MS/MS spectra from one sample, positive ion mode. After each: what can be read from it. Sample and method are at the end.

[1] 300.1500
254.2582|7 255.1844|10 265.1730|5 282.2142|27 283.1238|100 [C20H15N2+]
Annotation: Tentative composition C20H18N3+. Estimated probability 0.54. Elutes at 0.2 min.

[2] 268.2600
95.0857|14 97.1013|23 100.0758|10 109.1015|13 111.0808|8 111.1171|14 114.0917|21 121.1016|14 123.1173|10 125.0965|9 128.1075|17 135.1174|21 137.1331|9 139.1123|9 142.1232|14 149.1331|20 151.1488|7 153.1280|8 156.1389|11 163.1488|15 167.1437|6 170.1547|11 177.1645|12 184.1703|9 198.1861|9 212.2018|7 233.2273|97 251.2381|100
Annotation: Not annotated. Elutes at 8.7 min.

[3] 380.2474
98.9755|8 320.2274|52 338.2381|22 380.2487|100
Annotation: Tentative formulas, best first: C18H38NO5S+ (96% of fragment height). Mass differences fit C2H2O to 338.2381, C2H4O2 to 320.2274. Elutes at 9.6 min.

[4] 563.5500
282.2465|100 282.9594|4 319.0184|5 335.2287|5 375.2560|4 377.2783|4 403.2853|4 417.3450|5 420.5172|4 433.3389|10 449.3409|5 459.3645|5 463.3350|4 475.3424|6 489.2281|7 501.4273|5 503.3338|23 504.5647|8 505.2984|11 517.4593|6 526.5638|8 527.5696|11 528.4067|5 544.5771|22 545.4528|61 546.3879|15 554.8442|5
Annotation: Tentative composition C36H71N2O2+. A better scan would help confirm this. Much of the strong signal is not assigned to this ion. Elutes at 9.7 min.

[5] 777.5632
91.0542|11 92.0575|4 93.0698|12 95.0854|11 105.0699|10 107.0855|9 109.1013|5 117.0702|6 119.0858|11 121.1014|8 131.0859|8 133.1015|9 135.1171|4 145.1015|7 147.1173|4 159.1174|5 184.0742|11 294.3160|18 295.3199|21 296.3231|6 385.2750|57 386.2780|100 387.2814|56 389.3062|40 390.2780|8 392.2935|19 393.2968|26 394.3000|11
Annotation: Tentative composition C45H79NO7P+. Class: Glycerophospholipids. What was isolated is the M+1 isotope of that ion. Estimated probability 0.87. Elutes at 21.5 min.

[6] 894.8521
537.4983|5 565.5214|7 [C36H69O4+] 579.5307|10 593.5869|100 [C39H77O3+] 607.5858|46 621.5988|23 635.6293|9 649.6386|9 894.8647|17
Annotation: Tentative composition C56H112NO6+. Elutes at 29.8 min.

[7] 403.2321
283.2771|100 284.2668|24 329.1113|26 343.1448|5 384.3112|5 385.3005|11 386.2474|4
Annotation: Tentative composition C20H35O8+. A better scan would help confirm this. Much of the strong signal is not assigned to this ion. Elutes at 32.8 min.

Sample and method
Sample origin: Homo sapiens
Instrument: LTQ Velos ETD
Study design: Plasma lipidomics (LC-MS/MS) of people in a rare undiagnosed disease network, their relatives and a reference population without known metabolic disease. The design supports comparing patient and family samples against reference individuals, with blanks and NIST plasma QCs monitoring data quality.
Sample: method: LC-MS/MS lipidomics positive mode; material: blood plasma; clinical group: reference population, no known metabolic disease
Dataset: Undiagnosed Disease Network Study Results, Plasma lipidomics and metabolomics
